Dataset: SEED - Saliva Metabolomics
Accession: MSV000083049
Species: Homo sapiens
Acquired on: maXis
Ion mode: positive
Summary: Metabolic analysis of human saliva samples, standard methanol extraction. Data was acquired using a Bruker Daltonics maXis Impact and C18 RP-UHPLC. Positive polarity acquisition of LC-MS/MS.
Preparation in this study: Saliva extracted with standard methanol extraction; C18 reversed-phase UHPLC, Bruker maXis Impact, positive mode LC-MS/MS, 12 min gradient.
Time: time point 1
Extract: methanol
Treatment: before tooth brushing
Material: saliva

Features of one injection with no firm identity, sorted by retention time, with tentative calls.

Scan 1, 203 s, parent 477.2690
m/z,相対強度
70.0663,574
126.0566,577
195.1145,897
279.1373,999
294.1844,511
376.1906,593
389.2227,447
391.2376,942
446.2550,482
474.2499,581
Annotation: Unknown.

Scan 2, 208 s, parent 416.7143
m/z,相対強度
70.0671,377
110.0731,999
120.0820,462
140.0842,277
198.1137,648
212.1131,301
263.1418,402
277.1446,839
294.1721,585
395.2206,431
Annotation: No confident match or formula.

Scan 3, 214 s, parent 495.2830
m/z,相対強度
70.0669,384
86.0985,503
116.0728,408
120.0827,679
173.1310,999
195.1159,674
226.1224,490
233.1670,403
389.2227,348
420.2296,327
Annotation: No confident match or formula.

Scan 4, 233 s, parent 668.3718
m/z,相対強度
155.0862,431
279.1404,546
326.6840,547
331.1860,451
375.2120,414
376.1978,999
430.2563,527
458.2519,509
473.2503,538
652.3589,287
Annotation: By mass alone: 155.0862 C12H11+.

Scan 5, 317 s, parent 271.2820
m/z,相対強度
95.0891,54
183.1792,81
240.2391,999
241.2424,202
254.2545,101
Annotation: Mass differences fit NH3 to 254.2545, CH5N to 240.2391.

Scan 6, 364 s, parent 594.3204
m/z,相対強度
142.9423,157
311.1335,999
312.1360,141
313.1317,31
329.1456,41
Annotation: Best ion formula, uncertain: C24H49N3NaO12+. Another ion of the same compound would help confirm this.
Peak assignments: 329.1456 C12H25O10+

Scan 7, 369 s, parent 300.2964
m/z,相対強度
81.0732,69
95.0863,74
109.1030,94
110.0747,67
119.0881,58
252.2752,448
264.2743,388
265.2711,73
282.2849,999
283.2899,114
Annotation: Mass differences fit H2O to 282.2849, 2 H2O to 264.2743. By mass alone: 95.0863 C7H11+.

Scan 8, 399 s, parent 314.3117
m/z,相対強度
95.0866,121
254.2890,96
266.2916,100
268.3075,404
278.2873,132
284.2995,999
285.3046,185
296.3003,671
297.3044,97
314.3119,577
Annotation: Mass differences fit H2O to 296.3003. By mass alone: 95.0866 C7H11+.

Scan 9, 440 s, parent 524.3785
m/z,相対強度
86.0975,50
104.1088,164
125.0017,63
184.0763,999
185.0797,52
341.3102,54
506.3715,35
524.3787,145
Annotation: Tentative formulas, best first: C26H54NO9+ 0.55. The first would be C26H53NO9 as [M+H]+. If C26H54NO9+: fragment formulas: 184.0763 C12H10NO+, 86.0975 C5H12N+.

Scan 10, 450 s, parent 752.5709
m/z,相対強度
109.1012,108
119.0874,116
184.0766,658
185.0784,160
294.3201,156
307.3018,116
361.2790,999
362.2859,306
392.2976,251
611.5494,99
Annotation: By mass alone: 109.1012 C8H13+.

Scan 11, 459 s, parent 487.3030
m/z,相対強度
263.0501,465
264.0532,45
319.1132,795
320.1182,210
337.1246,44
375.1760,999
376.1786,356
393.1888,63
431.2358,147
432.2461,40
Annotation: Tentative formulas, best first: C36H39O+ 0.08.

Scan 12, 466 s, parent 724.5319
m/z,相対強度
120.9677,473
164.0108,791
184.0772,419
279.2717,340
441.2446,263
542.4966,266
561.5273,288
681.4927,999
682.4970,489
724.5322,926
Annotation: Unknown.

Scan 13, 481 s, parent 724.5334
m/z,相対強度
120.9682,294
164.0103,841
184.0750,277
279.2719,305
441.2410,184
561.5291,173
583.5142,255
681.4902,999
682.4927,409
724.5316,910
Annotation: Mass differences fit C2H8NO4P to 583.5142.

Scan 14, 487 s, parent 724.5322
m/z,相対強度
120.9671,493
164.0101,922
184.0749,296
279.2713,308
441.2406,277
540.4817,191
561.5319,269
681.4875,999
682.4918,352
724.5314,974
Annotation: No confident match or formula.

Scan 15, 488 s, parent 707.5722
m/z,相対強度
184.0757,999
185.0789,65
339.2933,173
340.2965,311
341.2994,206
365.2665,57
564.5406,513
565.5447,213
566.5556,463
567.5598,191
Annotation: Ion formula C38H80N2O7P+; adduct and structure open. Likely class: Organic phosphoric acids and derivatives. A better scan would help confirm this.
Peak assignments: 184.0757 C12H10NO+
